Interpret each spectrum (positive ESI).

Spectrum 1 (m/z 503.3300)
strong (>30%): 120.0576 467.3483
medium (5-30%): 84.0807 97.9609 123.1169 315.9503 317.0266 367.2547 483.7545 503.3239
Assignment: Fragments with one fitting formula: 123.1169 C9H15+, 84.0807 C5H10N+. Formula: undetermined. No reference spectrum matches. Observed at 111 s.

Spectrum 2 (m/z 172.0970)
strong (>30%): 87.0442 [C4H7O2+ (C4H7NO lost)] 148.9772
medium (5-30%): 89.9399 107.9505 125.9611 130.9663 172.0969 [C8H14NO3+ precursor]
weak (<5%): 89.0712
Assignment: Ion formula C8H14NO3+; adduct and structure open. A better scan would help confirm this. Observed at 112 s.

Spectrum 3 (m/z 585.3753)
strong (>30%): 102.0914 [C5H12NO+] 202.1074 [C9H16NO4+] 585.3756 [C30H53N2O9+ precursor]
medium (5-30%): 84.0808 [C5H10N+] 123.1168 [C9H15+] 284.1859 [C15H26NO4+] 385.2740
weak (<5%): 145.0495 [C6H9O4+] 355.9749 503.8953
Assignment: Tentative composition C30H53N2O9+. Observed at 114 s.
Structure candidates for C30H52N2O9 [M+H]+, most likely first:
- CC1(C)CC(OC(=O)CCC(=O)OC2CC(C)(C)N(CCOC(=O)CCC(=O)O)C(C)(C)C2)CC(C)(C)N1CCO (in silico) 10%
- not listed 90%

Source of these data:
Mass spectrometer: Q-Exactive
Run type: blank
Data set: Corn Time Laps II
MassIVE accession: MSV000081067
